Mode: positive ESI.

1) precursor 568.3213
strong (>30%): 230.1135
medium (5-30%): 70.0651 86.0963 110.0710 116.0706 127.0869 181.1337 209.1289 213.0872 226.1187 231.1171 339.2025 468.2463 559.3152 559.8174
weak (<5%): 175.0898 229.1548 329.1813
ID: By mass alone: 127.0869 C6H11N2O+, 116.0706 C5H10NO2+, 110.0710 C5H8N3+, 86.0963 C5H12N+, 70.0651 C4H8N+. Ranked ion formulas (unconfirmed): C32H46N3O4S+ 0.19. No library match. Eluted at 357 s.

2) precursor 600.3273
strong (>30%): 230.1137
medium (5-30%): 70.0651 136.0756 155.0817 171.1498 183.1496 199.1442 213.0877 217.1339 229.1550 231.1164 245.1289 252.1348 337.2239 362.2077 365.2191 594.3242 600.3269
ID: By mass alone: 155.0817 C7H11N2O2+, 136.0756 C8H10NO+, 70.0651 C4H8N+. No formula scored well. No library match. Eluted at 358 s.

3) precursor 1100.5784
strong (>30%): 365.2183 594.3248 1100.5781 [C55H78N11O13+ (precursor)]
medium (5-30%): 230.1134 [C9H16N3O4+] 245.1285 [C14H17N2O2+] 263.1389 [C14H19N2O3+] 337.2234 [C17H29N4O3+] 360.1925 366.2214 440.2509 577.2992 595.3279 609.3396 838.4447 [C41H60N9O10+] 839.4477 871.4711
weak (<5%): 217.1338 [C13H17N2O+] 399.2028
ID: Composition C55H78N11O13+; not identified further. Eluted at 356 s.

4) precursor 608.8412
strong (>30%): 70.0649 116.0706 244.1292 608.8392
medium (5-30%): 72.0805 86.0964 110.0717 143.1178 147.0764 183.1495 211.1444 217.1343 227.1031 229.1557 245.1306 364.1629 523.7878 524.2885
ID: By mass alone: 147.0764 C5H11N2O3+, 143.1178 C7H15N2O+, 116.0706 C5H10NO2+, 110.0717 C5H8N3+, 86.0964 C5H12N+, 72.0805 C4H10N+, 70.0649 C4H8N+. No formula scored well. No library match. Eluted at 357 s.

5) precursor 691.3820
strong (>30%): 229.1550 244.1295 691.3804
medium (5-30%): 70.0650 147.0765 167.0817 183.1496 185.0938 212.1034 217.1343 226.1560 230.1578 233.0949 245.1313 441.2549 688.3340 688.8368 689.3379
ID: By mass alone: 167.0817 C8H11N2O2+, 147.0765 C5H11N2O3+, 70.0650 C4H8N+. No formula scored well. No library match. Eluted at 358 s.

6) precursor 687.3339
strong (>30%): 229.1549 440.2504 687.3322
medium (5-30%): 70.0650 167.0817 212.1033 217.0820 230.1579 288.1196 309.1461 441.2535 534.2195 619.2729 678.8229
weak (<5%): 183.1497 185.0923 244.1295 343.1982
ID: By mass alone: 167.0817 C8H11N2O2+, 70.0650 C4H8N+. No formula scored well. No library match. Eluted at 357 s.

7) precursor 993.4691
strong (>30%): 261.1235 [C14H17N2O3+] 358.1359 993.4677 [C47H65N10O14+ (precursor)]
medium (5-30%): 230.0773 [C8H12N3O5+] 233.1286 [C13H17N2O2+] 247.1042 262.1268 279.1341 359.1385 376.1867 377.1902 460.1831 477.2087 488.1781 489.2710 505.2049 506.2076 618.2875
ID: Best ion formula, uncertain: C47H65N10O14+. Eluted at 357 s.

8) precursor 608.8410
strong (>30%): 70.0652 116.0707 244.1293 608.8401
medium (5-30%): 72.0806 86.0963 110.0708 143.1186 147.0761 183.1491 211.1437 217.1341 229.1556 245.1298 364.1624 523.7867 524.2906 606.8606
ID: By mass alone: 147.0761 C5H11N2O3+, 116.0707 C5H10NO2+, 110.0708 C5H8N3+, 86.0963 C5H12N+, 72.0806 C4H10N+, 70.0652 C4H8N+. No formula scored well. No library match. Eluted at 359 s.

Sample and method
Organism or sample type: Burkholderia
Acquired on: impact
Medium: LB
Strain: Burkholderia cenocepacia K56-2
Genotype: hmgA variant
Extract: solid-phase extraction
Title: Burkholderia trimethoprim LB
Keywords: Burkholderia, Trimethoprim
